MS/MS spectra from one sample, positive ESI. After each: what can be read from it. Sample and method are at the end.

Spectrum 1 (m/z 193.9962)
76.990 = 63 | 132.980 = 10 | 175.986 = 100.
Neutral losses: H2O to 175.986. Tentative formulas, best first: C4H5ClN3O4+ (85% of fragment height). If right, neutral C4H4ClN3O4, [M+H]+. If C4H5ClN3O4+: assigned ions: 175.986 C4H3ClN3O3+, 132.980 C3H2ClN2O2+. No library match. Eluted at 2.3 min.

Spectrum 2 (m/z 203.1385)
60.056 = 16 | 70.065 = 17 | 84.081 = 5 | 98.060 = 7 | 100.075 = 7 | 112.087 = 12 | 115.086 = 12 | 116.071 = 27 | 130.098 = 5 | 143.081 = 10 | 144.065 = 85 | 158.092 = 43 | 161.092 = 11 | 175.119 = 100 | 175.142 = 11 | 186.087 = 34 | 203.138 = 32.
The ion is C9H19N2O3+. A better scan would help confirm this. Eluted at 2.3 min.

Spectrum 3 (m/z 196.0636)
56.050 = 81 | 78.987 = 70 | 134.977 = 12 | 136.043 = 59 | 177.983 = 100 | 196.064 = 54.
Best ion formula, uncertain: C6H14NO4S+. A better scan would help confirm this. Eluted at 2.3 min.

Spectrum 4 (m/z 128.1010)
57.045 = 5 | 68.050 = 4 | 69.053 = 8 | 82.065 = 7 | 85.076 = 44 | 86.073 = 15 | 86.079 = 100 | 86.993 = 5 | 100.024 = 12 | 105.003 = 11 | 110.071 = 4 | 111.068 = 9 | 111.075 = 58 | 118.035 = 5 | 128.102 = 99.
The ion is C5H11N4+. What was isolated is the M+1 isotope of that ion. Eluted at 2.3 min.

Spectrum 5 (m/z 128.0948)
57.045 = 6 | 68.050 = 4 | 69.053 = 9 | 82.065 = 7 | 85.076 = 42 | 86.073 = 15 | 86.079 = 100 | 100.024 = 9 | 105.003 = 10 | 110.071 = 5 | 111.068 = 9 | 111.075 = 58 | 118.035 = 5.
Fragments with one fitting formula: 85.076 C4H9N2+, 82.065 C5H8N+, 57.045 C2H5N2+. No formula scored well. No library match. Eluted at 2.3 min.

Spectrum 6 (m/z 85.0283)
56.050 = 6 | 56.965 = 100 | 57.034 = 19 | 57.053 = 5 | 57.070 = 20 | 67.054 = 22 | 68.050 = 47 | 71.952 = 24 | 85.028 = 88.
Likely formula C4H4O2 ([M+H]+, ion C4H5O2+). Eluted at 2.3 min.

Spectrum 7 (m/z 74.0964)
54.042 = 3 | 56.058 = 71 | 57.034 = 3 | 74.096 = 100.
The ion is C4H12N+. Eluted at 2.3 min.

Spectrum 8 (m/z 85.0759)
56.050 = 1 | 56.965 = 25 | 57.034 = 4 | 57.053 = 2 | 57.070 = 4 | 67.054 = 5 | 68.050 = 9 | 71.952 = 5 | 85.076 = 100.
Best ion formula, uncertain: C4H9N2+. Eluted at 2.3 min.

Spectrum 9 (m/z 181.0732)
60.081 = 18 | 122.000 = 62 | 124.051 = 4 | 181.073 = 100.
Likely 2-(chlorocarbamoyloxy)ethyl-trimethylazanium, C[N+](C)(C)CCOC(=O)NCl (C6H14ClN2O2, [M]+). Class: Organonitrogen compounds. Estimated probability 0.75. Eluted at 2.3 min.
Structure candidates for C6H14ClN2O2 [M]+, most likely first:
- 2-(chlorocarbamoyloxy)ethyl-trimethylazanium, C[N+](C)(C)CCOC(=O)NCl (0.75)
- something else (0.25)
Fragment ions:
- 60.081 C3H10N+ protonated trimethylamine
- 122.000 C3H5ClNO2+ (C3H9N lost)
- 181.073 C6H14ClN2O2+ precursor

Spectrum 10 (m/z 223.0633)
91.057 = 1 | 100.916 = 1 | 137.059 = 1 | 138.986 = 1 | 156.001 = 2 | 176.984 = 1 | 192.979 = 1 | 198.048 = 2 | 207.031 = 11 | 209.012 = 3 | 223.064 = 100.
Reads as siloxane background ion. Estimated probability 0.95. Eluted at 2.4 min.

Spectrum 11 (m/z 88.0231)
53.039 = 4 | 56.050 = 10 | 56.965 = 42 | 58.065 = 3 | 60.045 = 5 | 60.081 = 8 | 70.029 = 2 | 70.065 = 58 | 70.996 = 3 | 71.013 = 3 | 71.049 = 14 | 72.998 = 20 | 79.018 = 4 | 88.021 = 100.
Fragments with one fitting formula: 56.050 C3H6N+. No formula scored well. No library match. Eluted at 2.4 min.

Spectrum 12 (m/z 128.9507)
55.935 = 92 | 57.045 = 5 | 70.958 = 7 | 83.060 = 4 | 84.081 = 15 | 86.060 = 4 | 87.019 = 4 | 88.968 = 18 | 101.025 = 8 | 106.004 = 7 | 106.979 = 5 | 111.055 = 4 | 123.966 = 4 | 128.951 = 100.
Reads as inorganic or metal-containing ion. Estimated probability 0.80. Eluted at 2.4 min.

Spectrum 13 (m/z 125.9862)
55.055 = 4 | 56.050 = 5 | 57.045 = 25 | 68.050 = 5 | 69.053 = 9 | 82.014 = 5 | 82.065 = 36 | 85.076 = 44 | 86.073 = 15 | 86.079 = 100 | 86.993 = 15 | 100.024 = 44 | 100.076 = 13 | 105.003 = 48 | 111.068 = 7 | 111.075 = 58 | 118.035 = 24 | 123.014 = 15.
No formula scored well. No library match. Eluted at 2.4 min.

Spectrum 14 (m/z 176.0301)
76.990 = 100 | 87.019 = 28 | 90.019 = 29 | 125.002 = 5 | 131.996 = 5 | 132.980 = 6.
Best ion formula, uncertain: C4H6N3O5+. A better scan would help confirm this. Much of the strong signal is not assigned to this ion. Eluted at 2.4 min.

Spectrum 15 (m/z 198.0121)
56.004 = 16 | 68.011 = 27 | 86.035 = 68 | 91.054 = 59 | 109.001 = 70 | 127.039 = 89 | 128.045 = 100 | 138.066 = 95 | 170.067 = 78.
Best ion formula, uncertain: C4H5N3NaO5+. This ion alone may not settle the call. Eluted at 2.4 min.

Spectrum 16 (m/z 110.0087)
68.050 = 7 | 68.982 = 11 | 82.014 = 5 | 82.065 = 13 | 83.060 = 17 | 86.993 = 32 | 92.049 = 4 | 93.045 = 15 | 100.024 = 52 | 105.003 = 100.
Likely magnesium adduct ion: MgC3H4NO2+. Estimated probability 0.80. Eluted at 2.4 min.

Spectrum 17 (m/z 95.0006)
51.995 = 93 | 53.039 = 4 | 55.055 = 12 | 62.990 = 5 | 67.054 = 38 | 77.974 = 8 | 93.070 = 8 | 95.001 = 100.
[M+H]+ of CH3ClN2O; best candidate, uncertain: chlorourea, NC(=O)NCl. Class: Carboxylic acids and derivatives. Estimated probability 0.65. Eluted at 2.4 min.
Structure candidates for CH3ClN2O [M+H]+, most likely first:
- chlorourea, NC(=O)NCl (0.65)
- something else (0.35)
Fragment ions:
- 77.974 CHClNO+ (NH3 lost)
- 95.001 CH4ClN2O+ precursor

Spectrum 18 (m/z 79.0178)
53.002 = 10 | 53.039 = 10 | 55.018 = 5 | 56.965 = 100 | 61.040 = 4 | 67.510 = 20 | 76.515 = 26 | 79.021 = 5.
The ion is C5H3O+. May be an in-source fragment. Much of the strong signal is not assigned to this ion. Eluted at 2.4 min.

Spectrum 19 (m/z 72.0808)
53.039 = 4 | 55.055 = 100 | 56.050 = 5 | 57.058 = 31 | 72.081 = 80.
The ion is C4H10N+. Estimated probability 1.00. Eluted at 2.4 min.
Fragment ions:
- 55.055 C4H7+ (NH3 lost)
- 56.050 C3H6N+ (CH4 lost)
- 72.081 C4H10N+ precursor

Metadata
Species: Homo sapiens
Sample: material: serum; method: LC-MS/MS positive, data-dependent MS2 setting IE0
Title: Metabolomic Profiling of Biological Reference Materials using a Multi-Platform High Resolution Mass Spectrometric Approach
